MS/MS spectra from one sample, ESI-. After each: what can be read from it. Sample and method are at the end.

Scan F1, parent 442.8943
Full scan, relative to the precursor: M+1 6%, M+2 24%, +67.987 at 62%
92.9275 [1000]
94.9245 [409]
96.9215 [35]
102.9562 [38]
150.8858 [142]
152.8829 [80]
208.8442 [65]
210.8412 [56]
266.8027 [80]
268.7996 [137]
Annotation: Likely inorganic or metal-containing ion. Observed at 1.0 min. Collision energy 35.

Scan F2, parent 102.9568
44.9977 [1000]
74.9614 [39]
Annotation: Probably not a sample metabolite as such: salt cluster ion, CHO2ClNa-. Observed at 1.0 min. Collision energy 35.

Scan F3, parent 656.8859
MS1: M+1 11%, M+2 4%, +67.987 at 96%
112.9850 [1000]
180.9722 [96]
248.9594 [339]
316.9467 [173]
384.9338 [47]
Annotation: Likely inorganic or metal-containing ion. Observed at 1.0 min. Collision energy 35.

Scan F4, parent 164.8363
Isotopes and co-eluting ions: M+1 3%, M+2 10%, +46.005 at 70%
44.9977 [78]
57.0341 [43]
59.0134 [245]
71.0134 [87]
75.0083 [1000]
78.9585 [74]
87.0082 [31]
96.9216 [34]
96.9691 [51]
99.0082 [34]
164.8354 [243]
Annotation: Likely inorganic or metal-containing ion. A better scan would help confirm this. Observed at 1.1 min. Collision energy 35.

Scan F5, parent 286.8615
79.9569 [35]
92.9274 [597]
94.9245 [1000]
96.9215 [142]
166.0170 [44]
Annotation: Likely inorganic or metal-containing ion. Observed at 1.0 min. Collision energy 35.

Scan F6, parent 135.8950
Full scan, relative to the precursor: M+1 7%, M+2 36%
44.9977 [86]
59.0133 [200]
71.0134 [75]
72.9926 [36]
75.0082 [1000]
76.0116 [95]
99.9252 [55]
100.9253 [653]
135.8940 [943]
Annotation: Likely inorganic or metal-containing ion. A better scan would help confirm this. Observed at 1.1 min. Collision energy 35.

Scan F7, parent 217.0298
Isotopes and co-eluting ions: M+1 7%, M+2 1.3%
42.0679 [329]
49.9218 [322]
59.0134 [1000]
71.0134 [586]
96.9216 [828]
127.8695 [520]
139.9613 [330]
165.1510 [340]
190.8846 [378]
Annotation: Likely inorganic or metal-containing ion. A better scan would help confirm this. Observed at 1.1 min. Collision energy 35.

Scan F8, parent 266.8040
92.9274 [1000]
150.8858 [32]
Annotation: Probably not a sample metabolite as such: salt cluster ion, Cl5Na4-. Observed at 1.1 min. Collision energy 35.

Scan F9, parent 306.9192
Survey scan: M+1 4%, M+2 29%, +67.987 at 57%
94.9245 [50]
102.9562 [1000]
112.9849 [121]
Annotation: Likely inorganic or metal-containing ion. Observed at 1.0 min. Collision energy 35.

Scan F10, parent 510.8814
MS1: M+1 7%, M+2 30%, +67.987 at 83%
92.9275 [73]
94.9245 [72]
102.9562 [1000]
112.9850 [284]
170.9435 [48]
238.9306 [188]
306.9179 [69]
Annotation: Likely inorganic or metal-containing ion. Observed at 1.0 min. Collision energy 35.

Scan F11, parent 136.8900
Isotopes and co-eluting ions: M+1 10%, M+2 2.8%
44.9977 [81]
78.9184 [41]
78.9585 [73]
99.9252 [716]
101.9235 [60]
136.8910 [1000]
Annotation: Likely inorganic or metal-containing ion. Observed at 1.1 min. Collision energy 35.

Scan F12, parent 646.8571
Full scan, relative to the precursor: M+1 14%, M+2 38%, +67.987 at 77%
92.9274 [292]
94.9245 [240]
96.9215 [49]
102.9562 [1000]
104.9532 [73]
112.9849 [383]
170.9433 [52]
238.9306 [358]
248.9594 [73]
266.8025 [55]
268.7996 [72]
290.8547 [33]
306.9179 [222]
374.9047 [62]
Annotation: Likely inorganic or metal-containing ion. Observed at 1.0 min. Collision energy 35.

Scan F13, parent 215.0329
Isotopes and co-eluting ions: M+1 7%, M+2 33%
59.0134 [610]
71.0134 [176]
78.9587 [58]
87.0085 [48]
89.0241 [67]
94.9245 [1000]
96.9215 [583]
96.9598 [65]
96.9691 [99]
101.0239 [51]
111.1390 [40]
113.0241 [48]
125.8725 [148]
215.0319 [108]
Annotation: Likely inorganic or metal-containing ion. Observed at 1.1 min. Collision energy 35.

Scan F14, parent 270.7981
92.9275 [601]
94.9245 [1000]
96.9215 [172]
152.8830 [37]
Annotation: Likely inorganic or metal-containing ion. Observed at 1.1 min. Collision energy 35.

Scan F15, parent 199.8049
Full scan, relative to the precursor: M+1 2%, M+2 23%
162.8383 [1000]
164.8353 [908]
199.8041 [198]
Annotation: Likely inorganic or metal-containing ion. Observed at 1.1 min. Collision energy 35.

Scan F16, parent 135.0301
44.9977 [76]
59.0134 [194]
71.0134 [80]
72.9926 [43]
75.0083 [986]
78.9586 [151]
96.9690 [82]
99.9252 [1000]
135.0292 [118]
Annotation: Ion formula C4H7O5-; adduct and structure open. The spectrum may be mixed. Observed at 1.1 min. Collision energy 35.
Peak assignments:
44.9977: CHO2- (loss of C3H6O3)
59.0134: C2H3O2- (loss of C2H4O3)
71.0134: C3H3O2- (loss of CH2O2 + H2O)
72.9926: C2HO3- (loss of C2H6O2)
75.0083: C2H3O3- (loss of C2H4O2)
135.0292: precursor

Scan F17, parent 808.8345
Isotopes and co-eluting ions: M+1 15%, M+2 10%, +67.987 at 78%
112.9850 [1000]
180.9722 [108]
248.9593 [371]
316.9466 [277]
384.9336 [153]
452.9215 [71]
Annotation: Probably not a sample metabolite as such: salt cluster ion, C12H12O24Na10K-. Observed at 1.0 min. Collision energy 35.

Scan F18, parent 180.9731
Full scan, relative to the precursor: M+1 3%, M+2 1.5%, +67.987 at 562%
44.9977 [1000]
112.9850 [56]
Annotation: Likely Trifluoroacetic acid, O=C(O)C(F)(F)F (C2HF3O2, [M-H+HCOONa]-). Another ion of the same compound would help confirm this. Observed at 1.0 min. Collision energy 35.
Peak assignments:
44.9977: CHO2-
112.9850: C2F3O2- (loss of CHNaO2)

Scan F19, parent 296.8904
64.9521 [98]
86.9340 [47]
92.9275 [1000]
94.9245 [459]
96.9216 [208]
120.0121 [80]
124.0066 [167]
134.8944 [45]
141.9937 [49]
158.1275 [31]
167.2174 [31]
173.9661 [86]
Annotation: Likely inorganic or metal-containing ion. Observed at 1.0 min. Collision energy 35.

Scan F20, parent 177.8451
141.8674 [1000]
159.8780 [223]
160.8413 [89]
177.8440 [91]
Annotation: Likely inorganic or metal-containing ion. Observed at 1.1 min. Collision energy 35.

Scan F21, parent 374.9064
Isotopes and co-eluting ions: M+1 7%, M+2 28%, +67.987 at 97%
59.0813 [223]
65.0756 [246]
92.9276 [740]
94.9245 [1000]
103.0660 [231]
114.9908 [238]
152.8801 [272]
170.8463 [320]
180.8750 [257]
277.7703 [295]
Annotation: Likely inorganic or metal-containing ion. Observed at 1.0 min. Collision energy 35.

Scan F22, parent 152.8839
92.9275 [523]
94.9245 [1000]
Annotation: Likely inorganic or metal-containing ion. Observed at 1.1 min. Collision energy 35.

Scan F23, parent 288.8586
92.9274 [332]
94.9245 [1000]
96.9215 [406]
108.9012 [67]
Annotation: Likely inorganic or metal-containing ion. Observed at 1.0 min. Collision energy 35.

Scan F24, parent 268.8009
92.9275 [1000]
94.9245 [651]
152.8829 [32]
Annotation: Likely inorganic or metal-containing ion. Observed at 1.1 min. Collision energy 35.

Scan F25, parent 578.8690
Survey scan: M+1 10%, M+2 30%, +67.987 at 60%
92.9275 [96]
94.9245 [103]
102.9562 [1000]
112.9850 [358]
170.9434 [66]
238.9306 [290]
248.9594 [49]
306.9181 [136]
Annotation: Likely inorganic or metal-containing ion. Observed at 1.0 min. Collision energy 35.

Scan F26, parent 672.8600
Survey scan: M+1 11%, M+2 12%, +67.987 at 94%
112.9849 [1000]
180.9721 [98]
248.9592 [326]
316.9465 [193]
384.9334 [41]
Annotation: Likely inorganic or metal-containing ion. Observed at 1.0 min. Collision energy 35.

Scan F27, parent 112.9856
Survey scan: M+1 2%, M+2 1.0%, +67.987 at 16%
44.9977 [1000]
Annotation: Ion formula probably C2F3O2-. A better scan would help confirm this. Some main peaks are unassigned, so the spectrum may be mixed. Observed at 1.0 min. Collision energy 35.

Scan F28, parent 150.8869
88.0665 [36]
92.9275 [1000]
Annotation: Likely inorganic or metal-containing ion. Observed at 1.1 min. Collision energy 35.

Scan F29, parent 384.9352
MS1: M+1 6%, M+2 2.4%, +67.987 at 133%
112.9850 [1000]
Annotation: Probably not a sample metabolite as such: salt cluster ion, C6O6F9Na2-. Observed at 1.0 min. Collision energy 35.

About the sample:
Sample origin: Homo sapiens
MS platform: Thermo Orbitrap Fusion Lumos Tribrid
This injection: time: day 28 after CAR T infusion; clinical group: leukemia, short-term responder to CD19 CAR T therapy; method: reversed-phase negative; material: bone marrow serum; treatment: CD19 CAR T cell therapy; sample source: Bone marrow serum
Study: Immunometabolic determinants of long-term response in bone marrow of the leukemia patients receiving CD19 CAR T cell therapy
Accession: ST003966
